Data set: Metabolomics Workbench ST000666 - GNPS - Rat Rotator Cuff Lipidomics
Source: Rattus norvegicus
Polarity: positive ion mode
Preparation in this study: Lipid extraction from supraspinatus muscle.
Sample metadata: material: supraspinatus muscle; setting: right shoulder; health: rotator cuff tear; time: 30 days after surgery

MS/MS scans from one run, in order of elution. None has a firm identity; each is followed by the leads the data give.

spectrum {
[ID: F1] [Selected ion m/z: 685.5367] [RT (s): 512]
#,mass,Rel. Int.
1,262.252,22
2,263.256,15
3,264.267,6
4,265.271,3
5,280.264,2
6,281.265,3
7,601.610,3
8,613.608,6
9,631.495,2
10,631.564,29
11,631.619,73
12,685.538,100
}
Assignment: Best ion formula, uncertain: C41H74NaO6+. This scan alone may not settle the call. Much of the strong signal is not assigned to this ion.

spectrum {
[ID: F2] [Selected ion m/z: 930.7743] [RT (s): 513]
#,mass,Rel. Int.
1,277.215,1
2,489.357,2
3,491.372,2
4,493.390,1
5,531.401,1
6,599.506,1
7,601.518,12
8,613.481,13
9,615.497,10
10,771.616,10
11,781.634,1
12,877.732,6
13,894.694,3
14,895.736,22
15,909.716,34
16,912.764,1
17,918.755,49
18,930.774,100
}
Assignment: Composition C57H104NO8+; not identified further. This scan alone may not settle the call.

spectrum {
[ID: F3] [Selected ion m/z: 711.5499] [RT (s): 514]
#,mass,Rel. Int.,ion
1,263.238,1,
2,407.316,16,C25H43O4+
3,409.332,13,C25H45O4+
4,429.301,1,
5,431.313,1,
6,433.331,1,
7,601.519,22,
8,623.500,2,C39H68NaO4+
9,689.573,2,
10,706.600,26,
11,706.685,2,
12,709.305,1,
13,711.554,100,C43H76NaO6+ (precursor)
}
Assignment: Composition C43H76NaO6+; not identified further. Another ion of the same compound would help confirm this.

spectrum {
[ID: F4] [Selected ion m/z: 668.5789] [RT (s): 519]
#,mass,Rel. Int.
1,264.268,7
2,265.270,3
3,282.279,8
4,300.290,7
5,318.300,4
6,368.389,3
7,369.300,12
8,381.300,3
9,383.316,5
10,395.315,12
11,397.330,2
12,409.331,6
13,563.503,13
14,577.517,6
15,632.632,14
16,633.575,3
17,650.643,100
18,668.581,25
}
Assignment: Best ion formula, uncertain: C40H78NO6+. This scan alone may not settle the call.

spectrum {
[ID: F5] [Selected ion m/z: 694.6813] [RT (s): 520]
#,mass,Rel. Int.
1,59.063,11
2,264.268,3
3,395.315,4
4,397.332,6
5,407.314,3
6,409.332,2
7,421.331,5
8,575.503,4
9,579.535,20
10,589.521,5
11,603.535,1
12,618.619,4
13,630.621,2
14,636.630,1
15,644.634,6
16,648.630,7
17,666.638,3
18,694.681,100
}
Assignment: Likely inorganic or metal-containing ion. This scan alone may not settle the call.

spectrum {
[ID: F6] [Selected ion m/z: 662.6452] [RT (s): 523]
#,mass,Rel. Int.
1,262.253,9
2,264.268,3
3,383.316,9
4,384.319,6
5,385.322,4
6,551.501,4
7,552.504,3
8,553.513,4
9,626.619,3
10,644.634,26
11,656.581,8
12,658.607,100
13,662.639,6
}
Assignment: Composition C43H84NO3+; not identified further. This scan alone may not settle the call. Much of the strong signal is not assigned to this ion.

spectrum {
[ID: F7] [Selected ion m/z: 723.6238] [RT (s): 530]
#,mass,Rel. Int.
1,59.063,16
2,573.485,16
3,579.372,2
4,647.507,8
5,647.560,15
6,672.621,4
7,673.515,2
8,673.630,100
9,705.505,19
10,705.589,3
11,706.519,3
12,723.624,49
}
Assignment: Best ion formula, uncertain: C43H83N2O6+. Another ion of the same compound would help confirm this.

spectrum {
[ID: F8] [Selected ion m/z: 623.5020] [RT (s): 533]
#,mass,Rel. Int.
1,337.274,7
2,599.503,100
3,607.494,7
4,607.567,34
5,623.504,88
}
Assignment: Likely inorganic or metal-containing ion.

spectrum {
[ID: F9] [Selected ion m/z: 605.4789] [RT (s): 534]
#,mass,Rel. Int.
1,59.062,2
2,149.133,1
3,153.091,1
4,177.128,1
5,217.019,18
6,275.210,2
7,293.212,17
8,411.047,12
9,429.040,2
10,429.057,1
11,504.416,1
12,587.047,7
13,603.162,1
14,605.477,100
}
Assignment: Best ion formula, uncertain: C37H65O6+. This scan alone may not settle the call.

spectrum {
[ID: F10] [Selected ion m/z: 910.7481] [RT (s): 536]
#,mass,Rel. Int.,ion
1,277.216,10,C18H29O2+
2,575.502,7,C37H67O4+
3,589.481,4,C37H65O5+
4,597.485,5,C39H65O4+
5,599.500,50,
6,605.480,4,C37H65O6+
7,606.478,4,
8,611.461,4,
9,613.482,72,C39H65O5+
10,615.495,6,
11,632.497,6,
12,672.626,18,
13,806.566,16,
14,853.732,21,C55H97O6+
15,875.726,6,
16,888.755,27,
17,893.722,100,C57H97O7+
18,902.757,72,
}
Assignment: Best ion formula, uncertain: C57H100NO7+.

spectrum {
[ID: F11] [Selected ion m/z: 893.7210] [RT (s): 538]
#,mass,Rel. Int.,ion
1,277.217,5,C18H29O2+
2,597.486,1,
3,599.505,12,C39H67O4+
4,601.521,1,C39H69O4+
5,606.484,1,
6,611.467,2,C39H63O5+
7,613.484,31,C39H65O5+
8,615.497,1,
9,784.593,3,
10,879.745,24,
11,890.897,1,
12,893.725,100,C57H97O7+ (precursor)
}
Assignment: Best ion formula, uncertain: C57H97O7+. Another ion of the same compound would help confirm this.

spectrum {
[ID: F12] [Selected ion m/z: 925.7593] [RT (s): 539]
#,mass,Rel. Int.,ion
1,59.063,3,
2,293.211,4,C18H29O3+
3,577.519,14,C37H69O4+
4,603.461,1,
5,605.476,19,C37H65O6+
6,613.490,1,
7,631.491,27,C39H67O6+
8,869.724,3,C55H97O7+
9,887.735,4,
10,893.723,5,
11,904.762,52,
12,925.761,100,C57H101N2O7+ (precursor)
}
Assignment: Best ion formula, uncertain: C57H101N2O7+. Another ion of the same compound would help confirm this.

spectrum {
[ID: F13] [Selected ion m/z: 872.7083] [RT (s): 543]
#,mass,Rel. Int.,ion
1,184.073,19,C5H15NO4P+
2,461.364,1,
3,463.379,6,C29H51O4+
4,465.396,1,
5,489.394,3,
6,573.488,6,
7,575.496,3,
8,599.502,4,
9,601.518,2,
10,686.650,1,
11,743.624,2,
12,760.587,53,C42H83NO8P+
13,760.641,21,C47H87NO4P+
14,855.717,3,
15,872.712,100,C50H99NO8P+ (precursor)
}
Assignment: Tentatively the lipid PC 42:1 (C50H98NO8P, [M+H]+). This scan alone may not settle the call.

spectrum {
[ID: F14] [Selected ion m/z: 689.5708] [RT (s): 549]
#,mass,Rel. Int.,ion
1,239.238,2,
2,383.316,38,C23H43O4+
3,411.347,36,
4,551.505,7,
5,579.532,46,C35H72NaO4+
6,601.519,1,
7,684.614,56,
8,689.570,100,C41H78NaO6+ (precursor)
}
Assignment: Composition C41H78NaO6+; not identified further.

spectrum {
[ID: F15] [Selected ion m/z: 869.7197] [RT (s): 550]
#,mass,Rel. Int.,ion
1,277.217,8,C18H29O2+
2,575.504,18,C37H67O4+
3,577.517,1,
4,587.468,3,C37H63O5+
5,589.483,19,C37H65O5+
6,613.484,30,C39H65O5+
7,615.498,2,C39H67O5+
8,843.709,1,
9,855.744,4,
10,860.727,8,
11,869.724,100,C55H97O7+ (precursor)
}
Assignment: Best ion formula, uncertain: C55H97O7+.

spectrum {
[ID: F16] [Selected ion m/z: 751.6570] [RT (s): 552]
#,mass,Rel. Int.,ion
1,59.064,10,
2,265.255,3,
3,409.331,68,C25H45O4+
4,411.346,50,C25H47O4+
5,437.364,13,C27H49O4+
6,439.384,2,
7,523.468,2,
8,577.517,10,
9,605.549,85,
10,710.628,100,C43H84NO6+
11,751.654,57,C45H87N2O6+ (precursor)
}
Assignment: Best ion formula, uncertain: C45H87N2O6+. Another ion of the same compound would help confirm this.

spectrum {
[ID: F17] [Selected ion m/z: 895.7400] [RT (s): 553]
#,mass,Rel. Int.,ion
1,277.216,6,C18H29O2+
2,599.501,1,
3,601.519,13,C39H69O4+
4,603.535,1,
5,613.482,23,C39H65O5+
6,615.498,17,C39H67O5+
7,639.499,1,
8,751.654,1,
9,771.613,1,
10,801.676,1,C54H89O4+
11,827.608,1,
12,827.685,3,
13,892.899,1,
14,895.738,100,C57H99O7+ (precursor)
}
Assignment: Best ion formula, uncertain: C57H99O7+. This scan alone may not settle the call.
Possible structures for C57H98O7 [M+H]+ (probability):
CCCCCCCC=CCC=CCCCCCCCCCCCC(=O)OCC1OC(OC2CCC3(C)C(=CCC4C3CCC3(C)C(C(C)CCCC(C)C)CCC43)C2)C(O)C(O)C1O (0.10)
CCCCCCCCC=CCCCCCCCC(=O)OCCCCCCC(CCCCCCOC(=O)CCCCCCCC=CCCCCCCCC)OC(=O)Oc1ccc(C)cc1 (0.06)
CCCCCCCCC=CCCCCCCCCCCCC(=O)OCC1OC(OC2CCC3(C)C(=CCC4C3CCC3(C)C(C(C)C=CC(CC)C(C)C)CCC43)C2)C(O)C(O)C1O (0.03)
not listed (0.81)

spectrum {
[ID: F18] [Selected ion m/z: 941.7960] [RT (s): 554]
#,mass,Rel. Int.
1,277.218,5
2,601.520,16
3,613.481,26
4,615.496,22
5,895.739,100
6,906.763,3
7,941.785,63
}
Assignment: Best ion formula, uncertain: C63H105O5+.

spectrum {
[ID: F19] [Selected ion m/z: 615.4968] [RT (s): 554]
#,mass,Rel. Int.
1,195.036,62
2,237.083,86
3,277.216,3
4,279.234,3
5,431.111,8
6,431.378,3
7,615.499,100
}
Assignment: Best ion formula, uncertain: C37H68NaO5+. This scan alone may not settle the call. Much of the strong signal is not assigned to this ion.

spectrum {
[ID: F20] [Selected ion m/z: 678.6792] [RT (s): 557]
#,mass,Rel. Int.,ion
1,252.269,4,
2,264.269,45,C18H34N+
3,269.006,3,
4,282.282,7,
5,342.916,6,
6,360.931,3,
7,427.011,7,
8,445.022,25,
9,603.028,12,
10,617.182,3,
11,618.179,10,
12,621.044,26,
13,642.655,9,C44H84NO+
14,660.665,100,C44H86NO2+
15,678.675,27,C44H88NO3+ (precursor)
}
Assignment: Likely the lipid Cer 44:1;O2 (C44H87NO3, [M+H]+). This scan alone may not settle the call.

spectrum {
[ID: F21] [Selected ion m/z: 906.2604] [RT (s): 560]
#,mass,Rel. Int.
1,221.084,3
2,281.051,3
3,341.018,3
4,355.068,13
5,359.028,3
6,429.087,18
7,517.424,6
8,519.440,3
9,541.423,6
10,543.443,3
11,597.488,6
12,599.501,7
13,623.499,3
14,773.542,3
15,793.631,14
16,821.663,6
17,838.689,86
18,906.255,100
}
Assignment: Likely siloxane background ion. This scan alone may not settle the call.

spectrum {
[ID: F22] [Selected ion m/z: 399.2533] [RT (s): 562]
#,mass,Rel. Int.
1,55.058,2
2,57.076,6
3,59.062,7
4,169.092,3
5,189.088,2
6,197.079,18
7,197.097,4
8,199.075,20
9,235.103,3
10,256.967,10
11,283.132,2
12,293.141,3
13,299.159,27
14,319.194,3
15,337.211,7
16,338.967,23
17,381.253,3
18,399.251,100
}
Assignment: Best ion formula, uncertain: C25H35O4+. This scan alone may not settle the call.

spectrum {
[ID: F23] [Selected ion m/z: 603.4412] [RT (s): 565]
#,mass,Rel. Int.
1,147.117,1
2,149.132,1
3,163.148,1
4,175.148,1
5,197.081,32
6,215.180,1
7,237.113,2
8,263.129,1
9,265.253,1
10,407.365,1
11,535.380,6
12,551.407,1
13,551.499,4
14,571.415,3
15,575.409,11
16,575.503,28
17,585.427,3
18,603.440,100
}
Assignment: Mass differences fit C2H4 to 575.409, CH4O to 571.415, C5H8 to 535.380.

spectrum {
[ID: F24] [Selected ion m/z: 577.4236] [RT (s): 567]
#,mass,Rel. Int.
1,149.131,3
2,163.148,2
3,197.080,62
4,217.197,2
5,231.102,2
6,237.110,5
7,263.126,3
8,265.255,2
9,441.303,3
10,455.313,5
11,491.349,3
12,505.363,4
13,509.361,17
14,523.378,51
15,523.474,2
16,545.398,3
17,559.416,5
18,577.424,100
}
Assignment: Mass differences fit C5H8 to 509.361. Formula candidates: C36H58NaO4+ (91% of fragment height).

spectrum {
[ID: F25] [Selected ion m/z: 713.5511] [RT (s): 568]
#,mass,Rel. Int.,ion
1,197.080,22,C10H13O4+
2,237.112,2,C13H17O4+
3,411.348,15,C25H47O4+
4,412.350,3,
5,439.379,40,C27H51O4+
6,440.382,12,
7,467.410,3,C29H55O4+
8,495.439,2,C31H59O4+
9,523.470,1,
10,551.502,20,
11,552.506,6,
12,577.428,2,C38H57O4+
13,579.536,13,
14,580.539,5,
15,591.440,2,C39H59O4+
16,645.489,9,C43H65O4+
17,659.505,15,C44H67O4+
18,713.550,100,C48H73O4+ (precursor)
}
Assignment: Best ion formula, uncertain: C48H73O4+. This scan alone may not settle the call.
